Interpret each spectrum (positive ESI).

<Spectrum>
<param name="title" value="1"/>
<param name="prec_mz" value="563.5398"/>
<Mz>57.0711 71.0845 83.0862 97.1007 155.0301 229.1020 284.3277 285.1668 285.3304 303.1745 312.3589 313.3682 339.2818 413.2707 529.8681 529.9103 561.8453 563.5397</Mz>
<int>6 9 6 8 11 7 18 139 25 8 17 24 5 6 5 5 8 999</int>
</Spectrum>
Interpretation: Low-mass fragments fit 97.1007 C7H13+, 71.0845 C5H11+. No confident formula. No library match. tR 11.0 min.

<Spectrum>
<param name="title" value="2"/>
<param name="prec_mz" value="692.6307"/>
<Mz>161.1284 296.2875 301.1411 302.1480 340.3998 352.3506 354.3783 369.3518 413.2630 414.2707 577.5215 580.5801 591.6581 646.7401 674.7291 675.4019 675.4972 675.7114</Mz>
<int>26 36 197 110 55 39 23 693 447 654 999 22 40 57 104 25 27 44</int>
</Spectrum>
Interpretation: Ion formula probably C47H82NO2+. tR 10.8 min.
Peaks:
  369.3518 C27H45+
  577.5215 C40H67NO+•

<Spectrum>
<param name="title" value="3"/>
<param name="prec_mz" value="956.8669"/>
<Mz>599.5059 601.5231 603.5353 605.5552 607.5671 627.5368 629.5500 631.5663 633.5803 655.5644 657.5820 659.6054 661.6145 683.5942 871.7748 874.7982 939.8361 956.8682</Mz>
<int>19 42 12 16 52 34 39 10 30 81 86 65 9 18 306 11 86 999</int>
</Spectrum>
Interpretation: The ion is C61H114NO6+. Likely class: Glycerolipids. A better scan would help confirm this. tR 10.9 min.
Peaks:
  599.5059 C39H67O4+
  607.5671 C39H75O4+
  627.5368 C41H71O4+
  629.5500 C41H73O4+
  633.5803 C41H77O4+
  655.5644 C43H75O4+
  657.5820 C43H77O4+
  683.5942 C45H79O4+
  871.7748 C56H103O6+
  939.8361 C61H111O6+
  956.8682 C61H114NO6+ precursor

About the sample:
Organism: Mus musculus
Material: dorsal root ganglia
Strain: C57BL/6
Treatment: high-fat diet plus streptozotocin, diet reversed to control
Time: 24 weeks of age
Dataset: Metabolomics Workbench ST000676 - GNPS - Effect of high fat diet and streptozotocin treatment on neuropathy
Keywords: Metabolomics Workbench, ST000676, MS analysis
